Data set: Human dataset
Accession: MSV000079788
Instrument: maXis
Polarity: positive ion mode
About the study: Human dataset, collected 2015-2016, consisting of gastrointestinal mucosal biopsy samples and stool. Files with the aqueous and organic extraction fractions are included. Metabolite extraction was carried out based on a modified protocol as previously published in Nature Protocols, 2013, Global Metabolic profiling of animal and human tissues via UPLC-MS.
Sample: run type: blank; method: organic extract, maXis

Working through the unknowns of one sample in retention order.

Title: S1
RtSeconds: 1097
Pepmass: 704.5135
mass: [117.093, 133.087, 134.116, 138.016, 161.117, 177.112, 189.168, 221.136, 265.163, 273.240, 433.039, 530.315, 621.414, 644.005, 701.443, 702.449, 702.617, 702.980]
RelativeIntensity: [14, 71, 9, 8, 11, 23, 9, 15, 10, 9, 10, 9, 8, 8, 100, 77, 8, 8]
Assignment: Ion formula probably C34H74NO13+. Some main peaks are unassigned, so the spectrum may be mixed.

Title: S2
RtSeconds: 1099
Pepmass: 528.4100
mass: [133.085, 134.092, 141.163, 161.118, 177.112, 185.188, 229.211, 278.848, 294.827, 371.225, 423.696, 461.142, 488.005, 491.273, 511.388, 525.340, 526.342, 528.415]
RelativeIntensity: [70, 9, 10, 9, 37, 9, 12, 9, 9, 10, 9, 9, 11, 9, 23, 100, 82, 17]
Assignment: C26H58NO9+; most likely C26H54O9 as [M+NH4]+. No structure assigned.

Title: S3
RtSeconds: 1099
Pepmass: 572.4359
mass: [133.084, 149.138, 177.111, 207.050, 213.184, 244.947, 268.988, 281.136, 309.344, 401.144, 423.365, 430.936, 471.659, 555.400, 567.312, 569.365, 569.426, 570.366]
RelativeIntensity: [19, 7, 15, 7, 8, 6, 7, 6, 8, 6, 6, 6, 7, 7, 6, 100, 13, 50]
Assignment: Ion formula probably C28H62NO10+. The call may need more than this one scan. Some main peaks are unassigned, so the spectrum may be mixed.

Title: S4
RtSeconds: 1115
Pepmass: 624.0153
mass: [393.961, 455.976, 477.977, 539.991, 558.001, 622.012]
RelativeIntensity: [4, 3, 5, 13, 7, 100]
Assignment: Reads as inorganic or metal-containing ion.

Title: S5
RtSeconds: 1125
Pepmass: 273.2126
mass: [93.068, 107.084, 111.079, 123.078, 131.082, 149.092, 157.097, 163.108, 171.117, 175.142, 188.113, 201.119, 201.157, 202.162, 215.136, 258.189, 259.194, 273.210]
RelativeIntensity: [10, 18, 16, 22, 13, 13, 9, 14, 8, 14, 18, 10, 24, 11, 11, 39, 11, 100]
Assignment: No formula scored well. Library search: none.

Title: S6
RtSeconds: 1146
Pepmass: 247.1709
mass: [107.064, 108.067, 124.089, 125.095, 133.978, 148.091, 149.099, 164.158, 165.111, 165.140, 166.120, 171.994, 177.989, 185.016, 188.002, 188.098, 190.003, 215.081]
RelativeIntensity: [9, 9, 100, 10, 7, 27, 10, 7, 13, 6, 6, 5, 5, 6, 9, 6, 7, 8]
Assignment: Possibly a dimer of the ion at 124.089. Ranked ion formulas (unconfirmed): C13H27O2S+, score 0.21. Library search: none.

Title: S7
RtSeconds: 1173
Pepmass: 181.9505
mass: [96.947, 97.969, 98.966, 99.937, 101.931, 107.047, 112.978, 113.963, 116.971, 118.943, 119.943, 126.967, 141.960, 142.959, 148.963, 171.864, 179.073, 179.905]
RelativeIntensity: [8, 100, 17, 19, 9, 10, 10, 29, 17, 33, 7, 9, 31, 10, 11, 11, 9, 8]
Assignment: Reads as inorganic or metal-containing ion.

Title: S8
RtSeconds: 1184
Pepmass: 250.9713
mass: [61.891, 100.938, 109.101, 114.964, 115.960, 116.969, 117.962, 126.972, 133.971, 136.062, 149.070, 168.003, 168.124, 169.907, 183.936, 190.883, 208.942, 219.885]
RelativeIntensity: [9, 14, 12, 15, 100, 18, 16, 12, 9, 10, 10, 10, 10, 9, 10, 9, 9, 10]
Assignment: No formula scored well. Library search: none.
